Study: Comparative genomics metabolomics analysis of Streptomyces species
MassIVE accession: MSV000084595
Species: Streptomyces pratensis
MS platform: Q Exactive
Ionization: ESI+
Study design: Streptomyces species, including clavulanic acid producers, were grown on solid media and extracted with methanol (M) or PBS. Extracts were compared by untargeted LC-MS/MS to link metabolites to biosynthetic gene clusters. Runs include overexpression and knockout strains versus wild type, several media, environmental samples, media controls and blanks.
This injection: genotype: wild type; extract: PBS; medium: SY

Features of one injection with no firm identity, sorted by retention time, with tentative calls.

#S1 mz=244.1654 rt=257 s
70.0658 19 [C4H8N+ loss of C7H14N2O3], 81.0340 2, 83.0495 2, 84.0449 3, 84.0812 6 [C5H10N+ loss of C6H12N2O3], 86.0606 5 [C4H8NO+ loss of C7H14N2O2], 86.0971 4 [C5H12N+ loss of C6H10N2O3], 98.0605 56 [C5H8NO+ loss of C6H14N2O2], 128.0707 3, 129.1025 2, 139.0869 2, 140.0704 8 [C7H10NO2+ loss of C4H12N2O], 147.0771 2, 149.0963 3, 157.0972 100 [C7H13N2O2+ loss of C4H9NO], 180.0654 2, 198.0927 2, 198.1119 3, 198.1310 2, 199.1076 17 [C9H15N2O3+ loss of C2H7N], 226.0709 2, 226.1435 2
Call: Tentative composition C11H22N3O3+. Estimated probability 0.64.

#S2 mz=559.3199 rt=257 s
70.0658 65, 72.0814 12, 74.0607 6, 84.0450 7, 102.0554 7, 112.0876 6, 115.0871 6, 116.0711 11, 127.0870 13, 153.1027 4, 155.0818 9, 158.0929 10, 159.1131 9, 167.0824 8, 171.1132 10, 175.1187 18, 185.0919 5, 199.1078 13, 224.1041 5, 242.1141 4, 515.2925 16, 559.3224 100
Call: Low-mass fragments fit 171.1132 C8H15N2O2+, 167.0824 C8H11N2O2+, 159.1131 C7H15N2O2+, 158.0929 C6H12N3O2+, 155.0818 C7H11N2O2+, 153.1027 C8H13N2O+, 127.0870 C6H11N2O+, 116.0711 C5H10NO2+, 115.0871 C5H11N2O+, 102.0554 C4H8NO2+, 84.0450 C4H6NO+, 74.0607 C3H8NO+, 72.0814 C4H10N+, 70.0658 C4H8N+. No formula scored well. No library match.

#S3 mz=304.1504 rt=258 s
70.0294 7 [C3H4NO+], 70.0659 15 [C4H8N+], 84.0448 8 [C4H6NO+], 84.0812 9 [C5H10N+], 86.0971 85 [C5H12N+], 88.0400 23 [C3H6NO2+], 88.0761 7 [C4H10NO+], 101.0714 16 [C4H9N2O+], 107.0495 100 [C7H7O+ loss of C5H15N3O5], 110.0716 81 [C5H8N3+ loss of C7H14O6], 114.0555 6 [C5H8NO2+ loss of C7H14N2O4], 127.0505 78 [C5H7N2O2+ loss of C7H15NO4], 132.1021 60 [C6H14NO2+ loss of C6H8N2O4], 145.0604 22 [C5H9N2O3+ loss of C7H13NO3], 152.0817 38 [C7H10N3O+ loss of C5H12O5], 156.0771 28 [C6H10N3O2+ loss of C6H12O4], 173.0558 27 [C6H9N2O4+ loss of C6H13NO2], 180.0771 14, 198.0874 88 [C8H12N3O3+ loss of C4H10O3], 201.1240 8 [C9H17N2O3+ loss of C3H5NO3], 240.1351 7 [C11H18N3O3+ loss of CH2O2 + H2O], 247.1287 8 [C10H19N2O5+ loss of C2H3NO]
Call: Ion C12H22N3O6+, likely [M+H]+ of C12H21N3O6; structure open. Estimated probability 0.73.
Ranked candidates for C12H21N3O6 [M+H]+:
- Gly-Asp-Ile, CCC(C)C(NC(=O)C(CC(=O)O)NC(=O)CN)C(=O)O: 14%
- Asp-Gly-Ile, CCC(C)C(NC(=O)CNC(=O)C(N)CC(=O)O)C(=O)O: 14%
- Asp-Gly-Leu, CC(C)CC(NC(=O)CNC(=O)C(N)CC(=O)O)C(=O)O: 13%
- Gly-Asp-Leu, CC(C)CC(NC(=O)C(CC(=O)O)NC(=O)CN)C(=O)O: 13%
- Asp-Leu-Gly, CC(C)CC(NC(=O)C(N)CC(=O)O)C(=O)NCC(=O)O: 4%
- something else: 42%

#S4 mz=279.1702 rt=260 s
84.0450 3, 84.0813 36 [C5H10N+ loss of C10H13NO3], 85.0653 4 [C5H9O+ loss of C10H14N2O2], 86.0969 10 [C5H12N+ loss of C10H11NO3], 95.0495 2, 102.0916 1, 108.0811 28 [C7H10N+ loss of C8H13NO3], 126.0914 7 [C7H12NO+ loss of C8H11NO2], 128.1071 3, 130.0863 15 [C6H12NO2+ loss of C9H11NO], 149.0232 1, 154.0864 1, 172.0967 3, 173.0515 4, 176.1435 2, 192.1384 3, 201.0460 3, 219.0568 80, 235.1801 2, 237.1595 5 [C13H21N2O2+ loss of C2H2O], 261.1604 1, 279.1700 100 [C15H23N2O3+ precursor]
Call: Tentative composition C15H23N2O3+. The call may need more than this one scan. Estimated probability 0.74.

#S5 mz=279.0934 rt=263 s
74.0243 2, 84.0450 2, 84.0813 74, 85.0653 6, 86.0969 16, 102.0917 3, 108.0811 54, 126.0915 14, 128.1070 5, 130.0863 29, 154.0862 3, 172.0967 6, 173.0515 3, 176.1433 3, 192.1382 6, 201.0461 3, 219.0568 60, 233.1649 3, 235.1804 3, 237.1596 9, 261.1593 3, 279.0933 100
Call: Low-mass fragments fit 130.0863 C6H12NO2+, 128.1070 C7H14NO+, 126.0915 C7H12NO+, 86.0969 C5H12N+, 84.0813 C5H10N+. No formula scored well. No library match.

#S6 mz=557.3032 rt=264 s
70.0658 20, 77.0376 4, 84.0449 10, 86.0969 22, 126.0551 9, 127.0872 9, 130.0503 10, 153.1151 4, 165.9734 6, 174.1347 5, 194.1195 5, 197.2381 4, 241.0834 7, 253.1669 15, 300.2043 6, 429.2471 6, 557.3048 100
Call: Low-mass fragments fit 174.1347 C6H16N5O+, 130.0503 C5H8NO3+, 127.0872 C6H11N2O+, 126.0551 C6H8NO2+, 86.0969 C5H12N+, 84.0449 C4H6NO+, 70.0658 C4H8N+. No formula scored well. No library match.

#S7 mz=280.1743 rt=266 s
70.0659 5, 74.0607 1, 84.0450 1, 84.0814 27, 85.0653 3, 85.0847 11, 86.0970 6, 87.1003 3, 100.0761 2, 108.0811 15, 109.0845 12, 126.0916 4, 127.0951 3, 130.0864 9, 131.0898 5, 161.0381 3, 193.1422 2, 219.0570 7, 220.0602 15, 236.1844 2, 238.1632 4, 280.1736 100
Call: Mass differences fit C2H2O to 238.1632. Low-mass fragments fit 130.0864 C6H12NO2+, 126.0916 C7H12NO+, 108.0811 C7H10N+, 100.0761 C5H10NO+, 86.0970 C5H12N+, 85.0653 C5H9O+, 84.0814 C5H10N+, 84.0450 C4H6NO+, 74.0607 C3H8NO+. No formula scored well. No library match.

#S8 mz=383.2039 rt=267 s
70.0658 44 [C4H8N+], 84.0450 14 [C4H6NO+], 95.0609 3 [C5H7N2+], 112.0873 19 [C5H10N3+], 113.0714 3 [C5H9N2O+], 115.0869 12 [C5H11N2O+], 116.0709 47 [C5H10NO2+], 126.0555 2, 129.0661 2 [C5H9N2O2+], 138.0552 2 [C7H8NO2+], 140.0820 3 [C6H10N3O+], 181.0973 9 [C9H13N2O2+], 206.0923 2 [C10H12N3O2+ loss of C6H15N3O3], 208.1087 3 [C10H14N3O2+ loss of C6H13N3O3], 209.0922 10 [C10H13N2O3+ loss of C6H14N4O2], 226.1181 3, 240.1457 14 [C10H18N5O2+ loss of C6H9NO3], 251.1151 5 [C11H15N4O3+ loss of C5H12N2O2], 268.1408 30 [C11H18N5O3+ loss of C5H9NO2], 286.1507 13 [C11H20N5O4+ loss of C5H7NO], 349.1499 2, 383.2032 100 [C16H27N6O5+ precursor]
Call: Ion C16H27N6O5+, likely [M+H]+ of C16H26N6O5; structure open. Estimated probability 0.78.
Ranked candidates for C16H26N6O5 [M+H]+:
- N=C(N)NCCCC(NC(=O)C1CCC(=O)N1)C(=O)N1CCCC1C(=O)O (in silico): 15%
- something else: 85%

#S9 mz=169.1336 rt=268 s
70.0658 10 [C4H8N+ loss of C5H9NO], 81.0705 2, 95.0497 2, 95.0608 3 [C5H7N2+ loss of C4H10O], 97.0401 4 [C4H5N2O+ loss of C5H12], 98.0605 3 [C5H8NO+ loss of C4H9N], 108.0686 5, 109.0288 2, 109.0399 1, 110.0605 2, 111.0444 7, 123.0445 2, 123.0555 12, 123.0807 1, 125.0601 2, 139.0589 1, 141.1018 1, 151.0389 2, 151.0500 10, 151.1230 58 [C9H15N2+ loss of H2O], 152.0707 1, 169.1336 100 [C9H17N2O+ precursor]
Call: Ion C9H17N2O+, likely [M+H]+ of C9H16N2O; structure open. Estimated probability 0.81.
Ranked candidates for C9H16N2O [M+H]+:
- (2-pentyl-1H-imidazol-5-yl)methanol, CCCCCc1ncc(CO)[nH]1: 36%
- 2-(2-butyl-1H-imidazol-5-yl)ethanol, CCCCc1ncc(CCO)[nH]1: 6%
- (2-butyl-5-methyl-1H-imidazol-4-yl)methanol, CCCCc1nc(CO)c(C)[nH]1: 4%
- 1-(2-butyl-1H-imidazol-5-yl)ethanol, CCCCc1ncc(C(C)O)[nH]1: 3%
- something else: 51%

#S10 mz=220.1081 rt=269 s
85.0654 1, 90.0556 1, 95.0854 1, 97.0653 3 [C6H9O+ loss of C5H5N3O], 116.0338 1, 123.0800 1, 124.0761 1, 133.0761 3 [C8H9N2+ loss of C3H5NO2], 141.0911 3, 142.1219 1, 159.0789 1, 160.0870 15 [C9H10N3+ loss of C2H4O2], 160.1325 1, 161.0709 5 [C9H9N2O+ loss of C2H5NO], 178.0972 1, 179.0811 1, 184.0967 2, 189.0900 2, 190.0975 5 [C10H12N3O+ loss of CH2O], 202.0975 36 [C11H12N3O+ loss of H2O], 202.1414 1, 220.1082 100 [C11H14N3O2+ precursor]
Call: Tentatively N-[2-(2-hydroxyethyl)-3H-benzimidazol-5-yl]acetamide, CC(=O)Nc1ccc2nc(CCO)[nH]c2c1 (C11H13N3O2, [M+H]+). Estimated probability 0.62.
Ranked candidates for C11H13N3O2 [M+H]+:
- N-[2-(2-hydroxyethyl)-3H-benzimidazol-5-yl]acetamide, CC(=O)Nc1ccc2nc(CCO)[nH]c2c1: 62%
- something else: 38%

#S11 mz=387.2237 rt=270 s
70.0658 3, 84.0448 3 [C4H6NO+], 84.0814 75 [C5H10N+], 85.0653 2, 86.0971 3, 96.0449 3, 101.1076 1, 105.0704 2, 112.0760 4 [C6H10NO+], 126.0551 1, 126.0914 6 [C7H12NO+], 129.1024 41 [C6H13N2O+], 130.0864 15 [C6H12NO2+], 147.1127 7 [C6H15N2O2+], 153.1023 4 [C8H13N2O+], 154.0866 1, 171.1130 4 [C8H15N2O2+], 172.0970 3 [C8H14NO3+], 189.1234 31 [C8H17N2O3+ loss of C9H14N2O3], 282.1814 3, 345.2141 4 [C15H29N4O5+ loss of C2H2O], 387.2238 100 [C17H31N4O6+ precursor]
Call: Tentative composition C17H31N4O6+. Likely class: Carboxylic acids and derivatives. Estimated probability 0.73.

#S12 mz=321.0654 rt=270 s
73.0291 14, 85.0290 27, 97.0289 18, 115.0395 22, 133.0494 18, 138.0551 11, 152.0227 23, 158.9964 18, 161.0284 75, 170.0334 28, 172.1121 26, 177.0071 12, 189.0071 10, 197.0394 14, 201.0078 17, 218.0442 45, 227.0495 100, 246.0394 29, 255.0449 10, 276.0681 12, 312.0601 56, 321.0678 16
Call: Reads as calcium adduct ion (CaC15H16NO3Na+). Estimated probability 0.56.

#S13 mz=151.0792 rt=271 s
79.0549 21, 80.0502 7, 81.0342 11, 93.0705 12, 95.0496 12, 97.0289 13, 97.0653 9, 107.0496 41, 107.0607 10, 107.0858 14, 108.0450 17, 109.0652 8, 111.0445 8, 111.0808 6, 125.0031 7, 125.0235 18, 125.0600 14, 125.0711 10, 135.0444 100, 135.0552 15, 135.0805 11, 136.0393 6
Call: No formula scored well. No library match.

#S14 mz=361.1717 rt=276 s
70.0294 3, 70.0658 2, 74.0244 5 [C2H4NO2+], 84.0814 5 [C5H10N+], 86.0970 100 [C5H12N+], 87.0559 11 [C3H7N2O+], 88.0397 4, 116.0347 2, 127.0504 2, 129.1025 3, 133.0610 42 [C4H9N2O3+], 155.1178 7 [C8H15N2O+], 173.0558 8 [C6H9N2O4+ loss of C8H16N2O3], 183.1123 4 [C9H15N2O2+ loss of C5H10N2O5], 184.0970 5 [C9H14NO3+ loss of C5H11N3O4], 189.1235 3, 201.1235 58 [C9H17N2O3+ loss of C5H8N2O4], 229.1183 11 [C10H17N2O4+ loss of C4H8N2O3], 240.1344 3, 258.1449 16 [C11H20N3O4+ loss of C3H5NO3], 286.1397 6 [C12H20N3O5+ loss of C2H5NO2], 361.1723 2 [C14H25N4O7+ precursor]
Call: Ion C14H25N4O7+, likely [M+H]+ of C14H24N4O7; structure open. Likely class: Polypeptides. Estimated probability 0.96.
Ranked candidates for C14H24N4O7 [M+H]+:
- Asp-Leu-Asn, CC(C)CC(NC(=O)C(N)CC(=O)O)C(=O)NC(CC(N)=O)C(=O)O: 15%
- something else: 85%

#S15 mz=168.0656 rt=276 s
70.0659 22 [C4H8N+ loss of C4H2O3], 79.0549 24 [C6H7+ loss of C2H3NO3], 81.0706 27 [C6H9+ loss of C2HNO3], 82.0657 23 [C5H8N+ loss of C3H2O3], 84.0451 25 [C4H6NO+ loss of C4H4O2], 96.0450 17 [C5H6NO+ loss of C3H4O2], 96.0813 45 [C6H10N+ loss of C2O3], 97.0653 51 [C6H9O+ loss of C2HNO2], 100.0762 26, 110.0606 33 [C6H8NO+ loss of C2H2O2], 111.0445 34 [C6H7O2+ loss of C2H3NO], 124.0590 16, 124.0760 99 [C7H10NO+ loss of CO2], 125.0237 23 [C6H5O3+ loss of C2H5N], 125.0599 56 [C7H9O2+ loss of HNCO], 128.0708 51, 135.0440 26, 142.0864 45, 143.0341 16, 152.0546 17, 152.0708 100, 152.1262 24
Call: Ion formula C8H10NO3+; adduct and structure open. Estimated probability 1.00.

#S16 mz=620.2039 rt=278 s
73.0291 12 [C3H5O2+], 85.0290 19 [C4H5O2+], 97.0289 100 [C5H5O2+], 99.0445 7 [C5H7O2+], 103.0399 4 [C4H7O3+], 109.0290 8 [C6H5O2+], 115.0393 63 [C5H7O3+], 127.0397 4, 133.0497 67 [C5H9O4+], 143.0340 16 [C6H7O4+], 145.0495 18 [C6H9O4+], 157.0494 12 [C7H9O4+], 161.0443 7 [C6H9O5+], 169.0497 10 [C8H9O4+], 171.0289 55 [C7H7O5+], 187.0601 16 [C8H11O5+], 189.0395 66 [C7H9O6+], 207.0498 18 [C7H11O7+], 211.0601 11 [C10H11O5+], 229.0701 10 [C10H13O6+], 247.0814 27 [C10H15O7+], 265.0919 58 [C10H17O8+]
Call: [M+NH4]+ of C22H34O19; a weak lead is Ribocitrin, O=C(O)CCC(CC(=O)O)(OC1OC(CO)C(OC2OC(CO)C(O)C2OC2OC(CO)C(O)C2O)C1O)C(=O)O or something close to it. Likely class: Organooxygen compounds. Estimated probability 0.52.
Ranked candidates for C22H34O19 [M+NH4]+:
- Ribocitrin, O=C(O)CCC(CC(=O)O)(OC1OC(CO)C(OC2OC(CO)C(O)C2OC2OC(CO)C(O)C2O)C1O)C(=O)O: 26%
- O=C(O)CCC(CC(=O)O)(OC1OC(CO)C(OC2OC(CO)C(O)C2O)C1OC1OC(CO)C(O)C1O)C(=O)O: 11%
- something else: 63%

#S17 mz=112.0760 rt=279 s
70.0295 1, 70.0658 57 [C4H8N+ loss of C2H2O], 83.0371 1, 83.0495 1, 84.0451 2 [C4H6NO+ loss of C2H4], 84.0529 2, 84.0814 14 [C5H10N+ loss of CO], 94.0292 2, 94.0405 1, 94.0657 8 [C6H8N+ loss of H2O], 95.0133 19, 95.0243 6, 95.0496 9 [C6H7O+ loss of NH3], 112.0761 100 [C6H10NO+ precursor]
Call: Ion C6H10NO+, likely [M+H]+ of C6H9NO; structure open. Estimated probability 0.73.

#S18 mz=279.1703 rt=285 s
84.0814 36 [C5H10N+ loss of C10H13NO3], 85.0653 4 [C5H9O+ loss of C10H14N2O2], 86.0970 8 [C5H12N+ loss of C10H11NO3], 95.0496 1, 102.0916 2, 108.0811 27 [C7H10N+ loss of C8H13NO3], 126.0915 7 [C7H12NO+ loss of C8H11NO2], 128.1072 2, 130.0864 14 [C6H12NO2+ loss of C9H11NO], 149.0234 2, 154.0871 1, 172.0969 3 [C8H14NO3+ loss of C7H9N], 173.0514 3, 176.1436 2, 192.1382 2, 201.0460 3, 219.0569 71, 233.1648 1, 235.1801 1, 237.1595 4 [C13H21N2O2+ loss of C2H2O], 261.1593 1, 279.1701 100 [C15H23N2O3+ precursor]
Call: Tentative composition C15H23N2O3+. The call may need more than this one scan. Estimated probability 0.76.

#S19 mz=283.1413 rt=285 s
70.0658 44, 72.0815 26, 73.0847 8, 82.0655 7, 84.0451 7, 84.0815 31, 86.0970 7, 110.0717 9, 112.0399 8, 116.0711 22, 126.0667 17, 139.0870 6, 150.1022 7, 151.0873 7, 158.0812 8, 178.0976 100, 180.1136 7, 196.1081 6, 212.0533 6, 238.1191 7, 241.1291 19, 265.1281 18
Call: Low-mass fragments fit 158.0812 C7H12NO3+, 151.0873 C8H11N2O+, 139.0870 C7H11N2O+, 126.0667 C5H8N3O+, 116.0711 C5H10NO2+, 112.0399 C5H6NO2+, 110.0717 C5H8N3+, 86.0970 C5H12N+, 84.0815 C5H10N+, 84.0451 C4H6NO+, 82.0655 C5H8N+, 70.0658 C4H8N+. No formula scored well. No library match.

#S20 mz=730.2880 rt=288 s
72.0451 7 [C3H6NO+], 84.0450 36 [C4H6NO+], 96.0448 15 [C5H6NO+], 98.0604 14 [C5H8NO+], 126.0551 71 [C6H8NO2+], 127.0588 17, 138.0551 100 [C7H8NO2+], 139.0585 30, 144.0657 40 [C6H10NO3+], 145.0696 12, 168.0656 25 [C8H10NO3+], 169.0691 8, 186.0761 22 [C8H12NO4+], 204.0867 37 [C8H14NO5+], 205.0895 12, 216.0871 21 [C9H14NO5+], 217.0901 8, 234.0974 48 [C9H16NO6+], 235.1010 24, 252.1086 9 [C9H18NO7+], 437.1779 13 [C17H29N2O11+], 438.1793 23
Call: Ion C28H48N3O19+, likely [M+H]+ of C28H47N3O19; structure open. Likely class: Organooxygen compounds. Estimated probability 0.86.

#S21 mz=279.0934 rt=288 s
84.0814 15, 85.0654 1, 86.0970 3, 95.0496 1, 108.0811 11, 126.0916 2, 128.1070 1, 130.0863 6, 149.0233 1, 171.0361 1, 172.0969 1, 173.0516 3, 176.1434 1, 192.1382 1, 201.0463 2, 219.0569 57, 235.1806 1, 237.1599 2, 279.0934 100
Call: Low-mass fragments fit 130.0863 C6H12NO2+, 86.0970 C5H12N+, 84.0814 C5H10N+. No formula scored well. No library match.

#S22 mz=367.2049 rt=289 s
70.0294 1, 70.0658 2, 84.0449 3, 84.0814 100 [C5H10N+], 96.0450 3, 98.0605 1, 110.0717 7, 116.0711 1, 126.0553 4, 128.0706 1, 129.1024 4 [C6H13N2O+], 130.0865 39 [C6H12NO2+], 138.0551 11 [C7H8NO2+], 139.0584 4, 144.0657 2, 156.0770 5, 159.0768 1, 195.1495 1, 238.1261 41 [C13H20NOS+ loss of C6H11NO2], 240.1704 1, 322.1838 1, 367.2051 44 [C19H31N2O3S+ precursor]
Call: Tentative composition C19H31N2O3S+. Estimated probability 0.62.
